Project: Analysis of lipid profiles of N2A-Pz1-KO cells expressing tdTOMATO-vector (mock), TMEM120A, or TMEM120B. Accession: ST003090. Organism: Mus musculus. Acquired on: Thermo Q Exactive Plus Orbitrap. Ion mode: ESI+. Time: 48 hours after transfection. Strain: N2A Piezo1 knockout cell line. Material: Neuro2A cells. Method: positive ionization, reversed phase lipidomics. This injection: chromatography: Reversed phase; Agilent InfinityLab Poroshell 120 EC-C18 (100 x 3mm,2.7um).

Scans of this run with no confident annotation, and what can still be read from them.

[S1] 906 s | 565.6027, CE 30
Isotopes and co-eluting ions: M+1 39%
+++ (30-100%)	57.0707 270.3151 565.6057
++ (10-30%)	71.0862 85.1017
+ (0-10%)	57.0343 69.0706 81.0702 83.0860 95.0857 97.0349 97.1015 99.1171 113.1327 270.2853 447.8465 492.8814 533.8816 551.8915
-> Peaks explained: 71.0862 C5H11+, 57.0707 C4H9+. Tentatively 1,3-dioctadecylurea, CCCCCCCCCCCCCCCCCCNC(=O)NCCCCCCCCCCCCCCCCCC or a related isomer (C37H76N2O, [M+H]+). Estimated probability 0.50.
Candidates for C37H76N2O [M+H]+, with the chance of each: 1,3-dioctadecylurea, CCCCCCCCCCCCCCCCCCNC(=O)NCCCCCCCCCCCCCCCCCC: 0.50 | none of these: 0.50

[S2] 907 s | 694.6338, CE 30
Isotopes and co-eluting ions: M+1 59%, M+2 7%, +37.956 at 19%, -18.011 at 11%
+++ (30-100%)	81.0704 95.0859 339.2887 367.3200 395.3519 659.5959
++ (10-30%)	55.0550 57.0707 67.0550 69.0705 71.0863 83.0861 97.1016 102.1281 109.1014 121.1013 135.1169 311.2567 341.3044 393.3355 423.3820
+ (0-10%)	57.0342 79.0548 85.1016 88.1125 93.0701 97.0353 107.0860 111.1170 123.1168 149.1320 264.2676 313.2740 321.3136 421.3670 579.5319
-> Peaks explained: 395.3519 C25H47O3+, 95.0859 C7H11+, 83.0861 C6H11+, 81.0704 C6H9+, 69.0705 C5H9+, 57.0707 C4H9+. The ion is C43H84NO5+. Class: Glycerolipids. Estimated probability 1.00.

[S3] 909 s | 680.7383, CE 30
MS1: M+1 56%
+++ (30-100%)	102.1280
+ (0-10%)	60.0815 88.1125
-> Formula candidates: C44H94N3O+ 0.36. Small ions: 102.1280 C6H16N+, 88.1125 C5H14N+.

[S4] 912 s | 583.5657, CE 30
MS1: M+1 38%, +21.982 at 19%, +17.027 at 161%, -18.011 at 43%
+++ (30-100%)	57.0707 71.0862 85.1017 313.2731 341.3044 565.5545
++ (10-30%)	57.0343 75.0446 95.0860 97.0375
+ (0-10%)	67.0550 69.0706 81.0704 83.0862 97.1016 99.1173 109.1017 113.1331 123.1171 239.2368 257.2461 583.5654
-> The ion is C37H75O4+. Class: Glycerolipids. Estimated probability 1.00.

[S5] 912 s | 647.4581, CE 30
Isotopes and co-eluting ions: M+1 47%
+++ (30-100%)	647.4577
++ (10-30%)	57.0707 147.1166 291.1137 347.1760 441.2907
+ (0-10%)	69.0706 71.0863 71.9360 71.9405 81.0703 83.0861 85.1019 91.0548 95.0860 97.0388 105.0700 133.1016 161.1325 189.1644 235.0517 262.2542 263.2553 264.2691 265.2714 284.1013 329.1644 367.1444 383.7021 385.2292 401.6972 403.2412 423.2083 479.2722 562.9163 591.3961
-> Assigned ions: 235.0517 C12H12O3P+, 147.1166 C11H15+, 57.0707 C4H9+. The ion is C42H64O3P+.

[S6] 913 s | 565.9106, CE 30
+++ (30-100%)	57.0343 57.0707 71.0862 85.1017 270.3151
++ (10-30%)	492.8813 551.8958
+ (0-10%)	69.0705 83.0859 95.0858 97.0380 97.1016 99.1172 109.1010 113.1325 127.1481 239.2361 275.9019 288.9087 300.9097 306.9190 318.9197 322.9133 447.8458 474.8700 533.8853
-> Small ions: 99.1172 C7H15+, 85.1017 C6H13+. The spectrum may be mixed.

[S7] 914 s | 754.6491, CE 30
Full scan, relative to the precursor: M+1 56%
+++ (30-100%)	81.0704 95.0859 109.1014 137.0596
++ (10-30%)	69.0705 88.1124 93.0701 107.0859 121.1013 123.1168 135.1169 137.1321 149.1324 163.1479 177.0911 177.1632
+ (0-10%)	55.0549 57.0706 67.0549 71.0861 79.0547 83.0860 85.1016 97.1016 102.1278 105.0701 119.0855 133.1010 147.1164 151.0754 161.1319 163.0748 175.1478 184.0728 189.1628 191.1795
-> Formula candidates: C52H84NO2+ 0.84. Small ions: 109.1014 C8H13+, 95.0859 C7H11+, 81.0704 C6H9+.

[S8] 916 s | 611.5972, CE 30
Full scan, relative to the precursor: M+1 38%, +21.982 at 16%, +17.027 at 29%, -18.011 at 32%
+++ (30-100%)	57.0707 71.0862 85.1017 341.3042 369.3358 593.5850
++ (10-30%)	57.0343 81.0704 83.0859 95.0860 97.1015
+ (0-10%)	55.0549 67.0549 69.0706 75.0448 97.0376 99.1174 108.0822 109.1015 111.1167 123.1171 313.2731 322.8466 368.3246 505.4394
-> The ion is C39H79O4+. Class: Glycerolipids. Estimated probability 1.00.

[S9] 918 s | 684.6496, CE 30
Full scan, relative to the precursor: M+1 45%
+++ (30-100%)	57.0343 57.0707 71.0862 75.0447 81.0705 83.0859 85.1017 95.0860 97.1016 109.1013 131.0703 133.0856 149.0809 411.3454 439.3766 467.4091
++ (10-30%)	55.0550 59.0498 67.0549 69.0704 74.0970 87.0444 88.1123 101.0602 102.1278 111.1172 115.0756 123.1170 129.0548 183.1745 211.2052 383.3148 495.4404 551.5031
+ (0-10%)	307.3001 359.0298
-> Ion formula probably C42H86NO5+.

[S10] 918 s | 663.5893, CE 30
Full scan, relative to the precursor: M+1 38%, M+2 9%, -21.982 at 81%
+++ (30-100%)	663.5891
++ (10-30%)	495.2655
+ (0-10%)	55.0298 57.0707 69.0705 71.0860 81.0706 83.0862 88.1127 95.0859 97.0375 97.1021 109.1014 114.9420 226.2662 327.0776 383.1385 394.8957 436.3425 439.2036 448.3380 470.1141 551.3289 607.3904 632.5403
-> Small ions: 95.0859 C7H11+, 71.0860 C5H11+, 69.0705 C5H9+.

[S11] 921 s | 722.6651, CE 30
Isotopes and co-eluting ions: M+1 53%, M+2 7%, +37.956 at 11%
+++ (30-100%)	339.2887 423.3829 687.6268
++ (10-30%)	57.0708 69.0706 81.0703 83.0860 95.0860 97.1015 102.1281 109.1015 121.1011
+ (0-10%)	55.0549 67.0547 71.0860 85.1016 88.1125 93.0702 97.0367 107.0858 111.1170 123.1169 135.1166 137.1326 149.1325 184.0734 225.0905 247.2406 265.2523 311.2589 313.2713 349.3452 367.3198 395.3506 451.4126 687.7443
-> The ion is C45H88NO5+.

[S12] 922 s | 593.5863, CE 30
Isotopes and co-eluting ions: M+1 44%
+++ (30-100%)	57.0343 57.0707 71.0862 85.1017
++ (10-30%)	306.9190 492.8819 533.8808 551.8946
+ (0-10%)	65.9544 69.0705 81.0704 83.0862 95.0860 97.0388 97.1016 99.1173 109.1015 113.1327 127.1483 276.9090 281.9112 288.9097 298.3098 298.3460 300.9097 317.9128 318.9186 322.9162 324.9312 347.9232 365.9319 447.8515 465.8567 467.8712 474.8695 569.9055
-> Ion formula probably C39H77O3+.

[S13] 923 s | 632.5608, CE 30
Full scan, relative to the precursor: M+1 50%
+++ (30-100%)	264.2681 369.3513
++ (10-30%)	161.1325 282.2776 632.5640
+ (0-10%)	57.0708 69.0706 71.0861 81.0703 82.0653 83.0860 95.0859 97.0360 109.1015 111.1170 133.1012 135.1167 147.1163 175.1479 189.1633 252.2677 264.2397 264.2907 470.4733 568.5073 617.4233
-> Ion formula probably C40H74NO4+.

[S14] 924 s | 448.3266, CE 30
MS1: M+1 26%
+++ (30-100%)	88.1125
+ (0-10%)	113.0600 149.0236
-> Formula candidates: C23H46NO7+ 0.82. Small ions: 88.1125 C5H14N+.

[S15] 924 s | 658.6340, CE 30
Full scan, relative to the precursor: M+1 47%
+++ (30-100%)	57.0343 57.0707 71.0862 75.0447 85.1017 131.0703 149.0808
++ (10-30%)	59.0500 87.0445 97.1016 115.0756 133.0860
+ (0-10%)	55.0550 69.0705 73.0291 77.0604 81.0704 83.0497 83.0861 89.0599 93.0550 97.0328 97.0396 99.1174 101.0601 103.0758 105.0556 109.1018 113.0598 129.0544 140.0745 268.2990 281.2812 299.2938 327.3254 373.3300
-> Small ions: 131.0703 C6H11O3+, 85.1017 C6H13+, 75.0447 C3H7O2+.

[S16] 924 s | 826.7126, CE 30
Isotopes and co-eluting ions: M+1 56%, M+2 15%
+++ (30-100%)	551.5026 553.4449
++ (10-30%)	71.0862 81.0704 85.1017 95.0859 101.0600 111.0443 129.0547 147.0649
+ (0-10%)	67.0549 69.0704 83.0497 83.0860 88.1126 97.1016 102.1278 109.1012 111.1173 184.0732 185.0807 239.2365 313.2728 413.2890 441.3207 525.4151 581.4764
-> The ion is C49H96NO8+. Class: Glycerolipids. Estimated probability 0.99.
